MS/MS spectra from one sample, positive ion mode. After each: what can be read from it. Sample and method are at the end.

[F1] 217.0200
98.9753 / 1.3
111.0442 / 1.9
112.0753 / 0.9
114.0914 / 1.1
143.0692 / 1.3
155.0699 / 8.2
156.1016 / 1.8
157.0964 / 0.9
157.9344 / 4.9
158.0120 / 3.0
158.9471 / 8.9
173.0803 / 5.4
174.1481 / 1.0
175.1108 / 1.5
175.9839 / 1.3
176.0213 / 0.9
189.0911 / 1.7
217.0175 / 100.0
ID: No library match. No formula scored well. RT = 78.7 min

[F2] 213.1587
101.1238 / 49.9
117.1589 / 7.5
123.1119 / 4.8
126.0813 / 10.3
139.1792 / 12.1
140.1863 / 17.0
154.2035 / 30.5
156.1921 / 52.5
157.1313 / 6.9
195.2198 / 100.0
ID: Best ion formula, uncertain: C11H21N2O2+. A better scan would help confirm this. Much of the strong signal is not assigned to this ion. RT = 74.1 min

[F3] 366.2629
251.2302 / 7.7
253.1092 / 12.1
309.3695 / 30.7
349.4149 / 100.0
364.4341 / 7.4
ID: Best ion formula, uncertain: C21H36NO4+. Much of the strong signal is not assigned to this ion. RT = 75.0 min

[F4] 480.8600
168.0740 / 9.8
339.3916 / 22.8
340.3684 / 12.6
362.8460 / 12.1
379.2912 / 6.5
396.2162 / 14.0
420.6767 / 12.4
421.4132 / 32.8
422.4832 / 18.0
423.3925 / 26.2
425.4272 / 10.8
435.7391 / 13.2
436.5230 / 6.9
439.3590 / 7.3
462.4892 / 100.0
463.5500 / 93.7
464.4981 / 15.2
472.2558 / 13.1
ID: Reads as inorganic or metal-containing ion. A better scan would help confirm this. RT = 81.3 min

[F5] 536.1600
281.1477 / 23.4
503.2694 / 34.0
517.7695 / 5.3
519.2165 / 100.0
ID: Reads as siloxane background ion. A better scan would help confirm this. RT = 77.3 min

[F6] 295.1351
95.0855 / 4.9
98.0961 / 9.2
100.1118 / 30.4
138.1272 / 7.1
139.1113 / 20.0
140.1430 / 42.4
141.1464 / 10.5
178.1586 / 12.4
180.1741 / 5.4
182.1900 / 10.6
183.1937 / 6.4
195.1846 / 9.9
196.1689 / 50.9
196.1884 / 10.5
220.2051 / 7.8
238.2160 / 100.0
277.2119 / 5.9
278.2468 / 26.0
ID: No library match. No formula scored well. RT = 80.3 min

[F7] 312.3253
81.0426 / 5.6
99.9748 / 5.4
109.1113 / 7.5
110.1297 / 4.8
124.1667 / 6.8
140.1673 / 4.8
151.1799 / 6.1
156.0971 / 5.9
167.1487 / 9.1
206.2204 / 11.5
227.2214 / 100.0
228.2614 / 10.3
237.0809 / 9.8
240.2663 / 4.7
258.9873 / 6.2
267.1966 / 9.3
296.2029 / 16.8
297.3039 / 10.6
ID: Best ion formula, uncertain: C20H42NO+. Much of the strong signal is not assigned to this ion. RT = 79.8 min

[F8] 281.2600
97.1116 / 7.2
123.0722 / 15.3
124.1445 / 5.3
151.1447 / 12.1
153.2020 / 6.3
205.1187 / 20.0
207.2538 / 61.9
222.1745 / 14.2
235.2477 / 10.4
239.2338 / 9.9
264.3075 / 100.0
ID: Best ion formula, uncertain: C17H33N2O+. A better scan would help confirm this. Much of the strong signal is not assigned to this ion. RT = 80.9 min

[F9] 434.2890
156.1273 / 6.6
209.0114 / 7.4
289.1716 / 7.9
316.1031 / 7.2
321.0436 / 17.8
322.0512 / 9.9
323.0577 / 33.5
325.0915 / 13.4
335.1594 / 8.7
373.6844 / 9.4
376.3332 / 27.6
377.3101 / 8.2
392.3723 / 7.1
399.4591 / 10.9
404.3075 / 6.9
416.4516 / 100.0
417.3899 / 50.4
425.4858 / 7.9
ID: Best ion formula, uncertain: C25H40NO5+. Much of the strong signal is not assigned to this ion. RT = 77.0 min

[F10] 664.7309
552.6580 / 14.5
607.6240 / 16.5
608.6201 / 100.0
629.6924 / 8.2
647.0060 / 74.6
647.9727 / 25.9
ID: Reads as inorganic or metal-containing ion. A better scan would help confirm this. RT = 80.4 min

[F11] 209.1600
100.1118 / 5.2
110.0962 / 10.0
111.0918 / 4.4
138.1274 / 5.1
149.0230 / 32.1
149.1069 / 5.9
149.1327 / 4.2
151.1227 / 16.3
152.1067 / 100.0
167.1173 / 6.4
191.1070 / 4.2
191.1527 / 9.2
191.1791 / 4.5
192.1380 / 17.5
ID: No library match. No formula scored well. RT = 78.0 min

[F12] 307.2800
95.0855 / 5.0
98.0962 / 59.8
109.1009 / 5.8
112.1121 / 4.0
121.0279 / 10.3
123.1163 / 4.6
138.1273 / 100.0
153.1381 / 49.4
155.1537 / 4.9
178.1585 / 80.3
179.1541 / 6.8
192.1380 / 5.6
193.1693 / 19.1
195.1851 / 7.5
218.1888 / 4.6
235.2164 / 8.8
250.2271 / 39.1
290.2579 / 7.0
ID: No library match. No formula scored well. Small ions: 98.0962 C6H12N+. RT = 83.1 min

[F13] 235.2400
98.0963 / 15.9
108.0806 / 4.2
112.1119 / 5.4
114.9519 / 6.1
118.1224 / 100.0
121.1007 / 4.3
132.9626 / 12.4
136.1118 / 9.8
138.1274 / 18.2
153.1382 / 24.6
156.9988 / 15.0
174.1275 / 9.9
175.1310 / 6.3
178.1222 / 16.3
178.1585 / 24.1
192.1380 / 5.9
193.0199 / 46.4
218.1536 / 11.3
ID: Possibly a dimer of the ion at 118.1224. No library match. No formula scored well. RT = 76.8 min

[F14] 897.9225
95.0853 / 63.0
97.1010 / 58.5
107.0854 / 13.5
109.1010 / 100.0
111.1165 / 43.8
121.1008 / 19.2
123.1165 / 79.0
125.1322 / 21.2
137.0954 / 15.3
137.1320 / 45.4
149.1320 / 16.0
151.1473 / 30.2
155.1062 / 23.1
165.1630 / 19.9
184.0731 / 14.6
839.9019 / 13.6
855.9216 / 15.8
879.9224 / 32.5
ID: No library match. No formula scored well. Small ions: 165.1630 C12H21+, 151.1473 C11H19+, 149.1320 C11H17+, 137.1320 C10H17+, 125.1322 C9H17+, 123.1165 C9H15+, 121.1008 C9H13+, 111.1165 C8H15+, 109.1010 C8H13+, 107.0854 C8H11+, 97.1010 C7H13+, 95.0853 C7H11+. RT = 73.3 min

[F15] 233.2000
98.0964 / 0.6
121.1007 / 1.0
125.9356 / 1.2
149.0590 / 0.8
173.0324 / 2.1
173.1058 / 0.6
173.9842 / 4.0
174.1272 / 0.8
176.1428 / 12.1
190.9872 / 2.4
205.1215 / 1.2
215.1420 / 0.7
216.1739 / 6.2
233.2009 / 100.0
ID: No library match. No formula scored well. Losses from the precursor: NH3 to 216.1739. Small ions: 174.1272 C12H16N+, 121.1007 C9H13+. RT = 80.9 min

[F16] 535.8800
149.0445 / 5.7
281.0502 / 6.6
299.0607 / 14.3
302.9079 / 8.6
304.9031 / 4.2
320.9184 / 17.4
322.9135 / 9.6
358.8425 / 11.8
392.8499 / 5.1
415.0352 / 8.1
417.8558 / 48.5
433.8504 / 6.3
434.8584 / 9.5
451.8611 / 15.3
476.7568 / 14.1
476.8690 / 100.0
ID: Reads as inorganic or metal-containing ion. RT = 83.8 min

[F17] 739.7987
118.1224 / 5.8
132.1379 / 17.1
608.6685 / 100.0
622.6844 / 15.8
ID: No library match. No formula scored well. Small ions: 132.1379 C7H18NO+, 118.1224 C6H16NO+. RT = 76.6 min

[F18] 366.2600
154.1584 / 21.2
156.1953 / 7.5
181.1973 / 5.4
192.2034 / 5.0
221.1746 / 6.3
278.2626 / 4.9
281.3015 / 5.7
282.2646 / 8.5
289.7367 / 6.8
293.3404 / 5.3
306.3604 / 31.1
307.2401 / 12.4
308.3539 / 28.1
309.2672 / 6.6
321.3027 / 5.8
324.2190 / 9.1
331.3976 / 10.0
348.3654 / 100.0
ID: Best ion formula, uncertain: C21H36NO4+. A better scan would help confirm this. RT = 78.4 min

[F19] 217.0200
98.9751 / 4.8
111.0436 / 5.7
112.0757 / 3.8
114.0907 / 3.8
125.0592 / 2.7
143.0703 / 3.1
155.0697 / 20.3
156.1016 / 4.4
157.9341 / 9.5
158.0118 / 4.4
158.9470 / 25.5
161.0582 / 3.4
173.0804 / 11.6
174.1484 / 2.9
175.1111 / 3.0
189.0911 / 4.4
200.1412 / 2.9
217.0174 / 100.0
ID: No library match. No formula scored well. RT = 80.8 min

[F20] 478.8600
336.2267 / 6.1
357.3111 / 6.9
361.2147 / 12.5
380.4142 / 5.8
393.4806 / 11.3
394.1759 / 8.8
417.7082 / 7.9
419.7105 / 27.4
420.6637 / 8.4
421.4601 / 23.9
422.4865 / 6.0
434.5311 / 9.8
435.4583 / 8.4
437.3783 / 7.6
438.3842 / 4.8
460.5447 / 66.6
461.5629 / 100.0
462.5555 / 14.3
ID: Reads as inorganic or metal-containing ion. A better scan would help confirm this. RT = 81.3 min

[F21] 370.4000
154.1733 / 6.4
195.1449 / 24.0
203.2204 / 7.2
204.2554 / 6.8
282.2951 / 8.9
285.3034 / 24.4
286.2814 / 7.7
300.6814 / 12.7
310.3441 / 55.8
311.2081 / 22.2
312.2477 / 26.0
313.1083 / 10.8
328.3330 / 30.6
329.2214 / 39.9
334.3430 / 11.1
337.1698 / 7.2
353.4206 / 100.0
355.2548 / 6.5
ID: Best ion formula, uncertain: C24H52NO+. A better scan would help confirm this. Much of the strong signal is not assigned to this ion. RT = 80.0 min

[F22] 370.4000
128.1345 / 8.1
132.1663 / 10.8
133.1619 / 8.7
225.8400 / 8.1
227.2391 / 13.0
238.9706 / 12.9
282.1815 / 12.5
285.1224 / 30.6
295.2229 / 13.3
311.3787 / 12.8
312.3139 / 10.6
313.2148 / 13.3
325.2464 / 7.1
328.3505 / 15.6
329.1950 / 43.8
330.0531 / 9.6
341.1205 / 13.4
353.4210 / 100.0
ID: Best ion formula, uncertain: C24H52NO+. A better scan would help confirm this. Much of the strong signal is not assigned to this ion. RT = 81.2 min

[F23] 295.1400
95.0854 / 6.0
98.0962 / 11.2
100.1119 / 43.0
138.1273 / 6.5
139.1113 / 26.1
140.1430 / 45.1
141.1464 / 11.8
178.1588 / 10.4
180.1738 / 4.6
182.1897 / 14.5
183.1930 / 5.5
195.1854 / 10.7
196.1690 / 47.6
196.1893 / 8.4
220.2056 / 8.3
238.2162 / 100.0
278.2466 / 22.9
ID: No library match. No formula scored well. Small ions: 140.1430 C9H18N+, 138.1273 C9H16N+, 100.1119 C6H14N+, 98.0962 C6H12N+, 95.0854 C7H11+. RT = 78.1 min

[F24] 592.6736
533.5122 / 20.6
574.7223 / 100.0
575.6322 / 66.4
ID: Best ion formula, uncertain: C41H86N+. RT = 80.4 min

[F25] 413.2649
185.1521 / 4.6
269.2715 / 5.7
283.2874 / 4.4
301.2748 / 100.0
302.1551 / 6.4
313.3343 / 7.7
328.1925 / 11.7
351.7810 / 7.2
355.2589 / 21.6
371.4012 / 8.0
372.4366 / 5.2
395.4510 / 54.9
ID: Best ion formula, uncertain: C24H38NaO4+. RT = 83.6 min

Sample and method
Species: Homo sapiens
Acquired on: LTQ Orbitrap Velos
Study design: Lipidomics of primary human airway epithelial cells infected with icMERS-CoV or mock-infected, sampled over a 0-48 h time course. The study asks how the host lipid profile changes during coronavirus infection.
This injection: method: lipidomics LC-MS/MS positive mode, HSS T3 column, LTQ Orbitrap Velos; material: primary human airway epithelial cells; treatment: icMERS-CoV infection; time: 24 h
Dataset: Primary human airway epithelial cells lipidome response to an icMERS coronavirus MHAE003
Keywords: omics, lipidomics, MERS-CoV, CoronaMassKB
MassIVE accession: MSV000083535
